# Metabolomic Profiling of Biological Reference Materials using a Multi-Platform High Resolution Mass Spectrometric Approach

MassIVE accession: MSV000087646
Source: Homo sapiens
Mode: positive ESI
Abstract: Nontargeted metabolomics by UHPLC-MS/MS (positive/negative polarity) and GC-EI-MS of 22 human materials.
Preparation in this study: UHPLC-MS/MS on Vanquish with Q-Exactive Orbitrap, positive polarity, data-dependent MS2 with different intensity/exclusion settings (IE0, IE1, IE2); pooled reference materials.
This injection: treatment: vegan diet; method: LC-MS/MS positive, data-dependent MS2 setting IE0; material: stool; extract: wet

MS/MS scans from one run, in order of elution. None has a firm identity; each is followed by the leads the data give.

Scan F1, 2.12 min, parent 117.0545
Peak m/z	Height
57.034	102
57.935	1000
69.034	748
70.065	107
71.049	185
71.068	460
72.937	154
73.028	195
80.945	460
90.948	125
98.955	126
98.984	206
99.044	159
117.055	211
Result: Precursor loses H2O to 99.044, CH2O2 to 71.049, C2H4O2 to 57.034. Low-mass fragments fit 99.044 C5H7O2+, 73.028 C3H5O2+, 71.049 C4H7O+, 69.034 C4H5O+, 57.034 C3H5O+.

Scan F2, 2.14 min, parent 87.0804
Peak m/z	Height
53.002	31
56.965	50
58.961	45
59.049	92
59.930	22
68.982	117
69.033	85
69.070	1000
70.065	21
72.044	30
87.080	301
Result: Likely formula C5H10O ([M+H]+, ion C5H11O+). A better scan would help confirm this.
Peaks: 87.080 C5H11O+ (precursor) | 69.070 C5H9+ loss of H2O | 59.049 C3H7O+ loss of C2H4
Chance of each structure for C5H10O [M+H]+: 0.31 Cyclopentanol, OC1CCCC1 | 0.05 2-methyl-3-buten-2-ol, C=CC(C)(C)O | 0.64 none of these

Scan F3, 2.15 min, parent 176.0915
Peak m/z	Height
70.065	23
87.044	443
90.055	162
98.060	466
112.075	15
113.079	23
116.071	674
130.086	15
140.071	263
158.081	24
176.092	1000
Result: [M+H]+ of C7H13NO4, probably Spermidic acid, O=C(O)CCCNCCC(=O)O.
Peaks: 176.092 C7H14NO4+ (precursor) | 140.071 C7H10NO2+ loss of 2 H2O | 116.071 C5H10NO2+ loss of C2H4O2 | 98.060 C5H8NO+ loss of C2H6O3 | 90.055 C3H8NO2+ loss of C4H6O2 | 87.044 C4H7O2+ loss of C3H7NO2
Chance of each structure for C7H13NO4 [M+H]+: 0.71 Spermidic acid, O=C(O)CCCNCCC(=O)O | 0.29 none of these

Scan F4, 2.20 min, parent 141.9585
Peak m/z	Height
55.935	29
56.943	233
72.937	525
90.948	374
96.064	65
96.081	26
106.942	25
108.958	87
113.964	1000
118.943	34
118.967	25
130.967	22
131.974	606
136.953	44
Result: Reads as inorganic or metal-containing ion.

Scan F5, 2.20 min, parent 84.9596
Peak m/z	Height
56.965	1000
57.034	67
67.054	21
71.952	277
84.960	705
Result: Precursor loses CO to 56.965.

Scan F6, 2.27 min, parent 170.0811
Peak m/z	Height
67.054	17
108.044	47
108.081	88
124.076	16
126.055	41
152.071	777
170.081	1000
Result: Composition C8H12NO3+; not identified further. A better scan would help confirm this.
Peaks: 170.081 C8H12NO3+ (precursor) | 152.071 C8H10NO2+ loss of H2O | 126.055 C6H8NO2+ loss of C2H4O | 108.081 C7H10N+ loss of CH2O3 | 108.044 C6H6NO+ loss of C2H6O2

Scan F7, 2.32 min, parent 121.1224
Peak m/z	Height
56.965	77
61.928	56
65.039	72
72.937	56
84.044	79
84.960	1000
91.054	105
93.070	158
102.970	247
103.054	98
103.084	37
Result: Composition C6H17O2+; not identified further. This ion alone may not settle the call. Some main peaks are unassigned, so the spectrum may be mixed.

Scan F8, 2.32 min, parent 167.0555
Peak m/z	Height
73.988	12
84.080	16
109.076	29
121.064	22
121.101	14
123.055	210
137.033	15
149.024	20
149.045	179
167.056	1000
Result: Precursor loses H2O to 149.045. Low-mass fragments fit 149.045 C5H9O5+, 123.055 C6H7N2O+.

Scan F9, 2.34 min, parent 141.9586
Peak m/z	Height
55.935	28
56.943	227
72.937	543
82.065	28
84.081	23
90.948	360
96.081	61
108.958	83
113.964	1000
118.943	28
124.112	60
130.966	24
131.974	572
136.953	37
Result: Reads as inorganic or metal-containing ion.

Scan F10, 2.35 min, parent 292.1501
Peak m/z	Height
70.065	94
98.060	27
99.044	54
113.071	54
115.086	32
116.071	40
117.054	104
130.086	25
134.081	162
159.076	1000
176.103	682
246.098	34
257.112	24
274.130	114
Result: Candidate ion formulas, none certain: C11H22N3O6+ (score 0.78, explains 83%). The first would be C11H21N3O6 as [M+H]+. If C11H22N3O6+: assigned ions: 176.103 C6H14N3O3+, 159.076 C6H11N2O3+, 134.081 C5H12NO3+, 117.054 C5H9O3+, 113.071 C5H9N2O+, 99.044 C5H7O2+, 70.065 C4H8N+. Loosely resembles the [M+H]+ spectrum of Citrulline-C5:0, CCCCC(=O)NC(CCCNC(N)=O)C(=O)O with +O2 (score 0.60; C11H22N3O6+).

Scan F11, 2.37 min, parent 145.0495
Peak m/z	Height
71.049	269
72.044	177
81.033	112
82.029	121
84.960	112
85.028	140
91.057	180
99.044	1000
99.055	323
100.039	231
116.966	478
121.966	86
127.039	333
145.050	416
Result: Composition C6H9O4+; not identified further. A better scan would help confirm this.
Peaks: 145.050 C6H9O4+ (precursor) | 127.039 C6H7O3+ loss of H2O | 99.044 C5H7O2+ loss of CH2O2 | 85.028 C4H5O2+ loss of C2H4O2 | 81.033 C5H5O+ loss of CH2O2 + H2O | 71.049 C4H7O+ loss of C2H2O3

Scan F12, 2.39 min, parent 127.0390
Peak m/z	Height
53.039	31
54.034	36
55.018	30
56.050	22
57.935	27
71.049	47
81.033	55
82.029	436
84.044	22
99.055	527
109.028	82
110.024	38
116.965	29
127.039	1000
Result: Composition C6H7O3+; not identified further.

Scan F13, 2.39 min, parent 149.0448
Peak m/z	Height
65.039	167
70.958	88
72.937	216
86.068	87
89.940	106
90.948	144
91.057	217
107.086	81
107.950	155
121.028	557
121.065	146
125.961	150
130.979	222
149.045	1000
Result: Unassigned.

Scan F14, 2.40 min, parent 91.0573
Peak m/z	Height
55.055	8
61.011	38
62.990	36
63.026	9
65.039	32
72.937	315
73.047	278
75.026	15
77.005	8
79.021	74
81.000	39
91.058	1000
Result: Precursor loses H2O to 73.047.

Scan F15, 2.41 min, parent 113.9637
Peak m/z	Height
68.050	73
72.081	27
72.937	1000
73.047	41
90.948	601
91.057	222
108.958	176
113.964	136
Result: Reads as iron adduct ion (FeC2H4NO+).

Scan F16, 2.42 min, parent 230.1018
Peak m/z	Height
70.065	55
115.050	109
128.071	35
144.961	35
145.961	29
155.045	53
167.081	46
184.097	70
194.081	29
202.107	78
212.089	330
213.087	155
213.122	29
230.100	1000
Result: Precursor loses CO to 202.107, CH2O2 to 184.097. Low-mass fragments fit 167.081 C8H11N2O2+, 155.045 C6H7N2O3+, 128.071 C6H10NO2+, 70.065 C4H8N+. Possible markers: 70.065 (proline immonium).

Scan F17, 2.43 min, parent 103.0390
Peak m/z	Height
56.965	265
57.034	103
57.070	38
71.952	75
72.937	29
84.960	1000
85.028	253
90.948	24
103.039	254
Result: Likely formula C4H6O3 ([M+H]+, ion C4H7O3+). Some main peaks are unassigned, so the spectrum may be mixed.

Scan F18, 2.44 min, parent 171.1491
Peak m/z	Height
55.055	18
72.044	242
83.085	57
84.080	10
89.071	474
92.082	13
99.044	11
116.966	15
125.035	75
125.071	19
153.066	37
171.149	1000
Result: Likely formula C9H18N2O ([M+H]+, ion C9H19N2O+).
Peaks: 171.149 C9H19N2O+ (precursor) | 89.071 C3H9N2O+ loss of C6H10 | 83.085 C6H11+ loss of C3H8N2O | 72.044 C3H6NO+ loss of C6H13N
Chance of each structure for C9H18N2O [M+H]+: 0.27 3-Cyclohexyl-1,1-dimethylurea, CN(C)C(=O)NC1CCCCC1 | 0.73 none of these

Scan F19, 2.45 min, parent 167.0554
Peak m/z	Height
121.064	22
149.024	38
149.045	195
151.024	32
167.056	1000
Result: Ion formula probably C5H11O6+.
Peaks: 167.056 C5H11O6+ (precursor) | 151.024 C4H7O6+ loss of CH4 | 149.045 C5H9O5+ loss of H2O
Chance of each structure for C5H10O6 [M+H]+: 0.26 Xylonic acid, O=C(O)C(O)C(O)C(O)CO | 0.74 none of these

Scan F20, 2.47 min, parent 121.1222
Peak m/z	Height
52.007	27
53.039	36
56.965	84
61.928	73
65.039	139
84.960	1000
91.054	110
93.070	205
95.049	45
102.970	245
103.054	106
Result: Composition C6H17O2+; not identified further. This ion alone may not settle the call. Some main peaks are unassigned, so the spectrum may be mixed.

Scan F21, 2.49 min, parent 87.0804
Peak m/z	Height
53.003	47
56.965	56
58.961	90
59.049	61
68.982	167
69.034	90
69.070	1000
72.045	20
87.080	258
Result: Likely formula C5H10O ([M+H]+, ion C5H11O+). A better scan would help confirm this.
Peaks: 87.080 C5H11O+ (precursor) | 69.070 C5H9+ loss of H2O | 59.049 C3H7O+ loss of C2H4
Chance of each structure for C5H10O [M+H]+: 0.31 Cyclopentanol, OC1CCCC1 | 0.05 2-methyl-3-buten-2-ol, C=CC(C)(C)O | 0.64 none of these

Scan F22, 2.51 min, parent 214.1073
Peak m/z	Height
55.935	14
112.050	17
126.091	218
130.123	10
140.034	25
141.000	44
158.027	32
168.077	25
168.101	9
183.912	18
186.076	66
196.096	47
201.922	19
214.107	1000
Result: Ion formula probably C10H16NO4+.
Peaks: 214.107 C10H16NO4+ (precursor) | 196.096 C10H14NO3+ loss of H2O | 186.076 C8H12NO4+ loss of C2H4 | 168.101 C9H14NO2+ loss of CH2O2 | 140.034 C6H6NO3+ loss of C4H10O | 130.123 C7H16NO+ loss of C3O3 | 126.091 C7H12NO+ loss of C3H4O3

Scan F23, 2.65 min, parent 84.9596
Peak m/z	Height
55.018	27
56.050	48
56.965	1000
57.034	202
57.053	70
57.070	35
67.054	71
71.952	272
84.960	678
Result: Precursor loses CO to 56.965.

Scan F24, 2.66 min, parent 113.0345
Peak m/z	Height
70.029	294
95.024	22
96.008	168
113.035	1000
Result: [M+H]+ of C4H4N2O2, probably Uracil, O=c1cc[nH]c(=O)[nH]1.
Peaks: 113.035 C4H5N2O2+ (precursor) | 96.008 C4H2NO2+ loss of NH3 | 95.024 C4H3N2O+ loss of H2O | 70.029 C3H4NO+ loss of HNCO
Chance of each structure for C4H4N2O2 [M+H]+: 0.80 Uracil, O=c1cc[nH]c(=O)[nH]1 | 0.20 none of these

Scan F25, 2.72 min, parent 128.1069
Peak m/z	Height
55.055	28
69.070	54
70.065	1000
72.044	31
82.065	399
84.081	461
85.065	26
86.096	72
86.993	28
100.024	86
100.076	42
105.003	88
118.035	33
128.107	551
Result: Likely formula C7H13NO ([M+H]+, ion C7H14NO+).
Peaks: 128.107 C7H14NO+ (precursor) | 100.076 C5H10NO+ loss of C2H4 | 86.096 C5H12N+ loss of C2H2O | 84.081 C5H10N+ loss of C2H4O | 82.065 C5H8N+ loss of C2H6O | 70.065 C4H8N+ loss of C3H6O | 69.070 C5H9+ loss of C2H5NO
Chance of each structure for C7H13NO [M+H]+: 0.28 1-[(2R)-Pyrrolidin-2-yl]propan-2-one, CC(=O)CC1CCCN1 | 0.72 none of these

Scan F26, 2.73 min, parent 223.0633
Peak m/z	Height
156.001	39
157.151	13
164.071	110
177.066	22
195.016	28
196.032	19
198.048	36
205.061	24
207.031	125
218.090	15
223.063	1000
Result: Reads as siloxane background ion.

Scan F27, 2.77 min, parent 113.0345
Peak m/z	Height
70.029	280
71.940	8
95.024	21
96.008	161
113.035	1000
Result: [M+H]+ of C4H4N2O2, probably Uracil, O=c1cc[nH]c(=O)[nH]1.
Peaks: 113.035 C4H5N2O2+ (precursor) | 96.008 C4H2NO2+ loss of NH3 | 95.024 C4H3N2O+ loss of H2O | 70.029 C3H4NO+ loss of HNCO
Chance of each structure for C4H4N2O2 [M+H]+: 0.80 Uracil, O=c1cc[nH]c(=O)[nH]1 | 0.20 none of these

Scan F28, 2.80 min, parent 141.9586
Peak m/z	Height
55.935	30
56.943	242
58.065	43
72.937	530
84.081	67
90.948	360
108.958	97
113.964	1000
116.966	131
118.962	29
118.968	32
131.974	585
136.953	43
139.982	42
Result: Reads as inorganic or metal-containing ion.

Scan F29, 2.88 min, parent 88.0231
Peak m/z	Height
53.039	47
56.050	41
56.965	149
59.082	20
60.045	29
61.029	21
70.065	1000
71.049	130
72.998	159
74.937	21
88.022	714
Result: Unassigned.
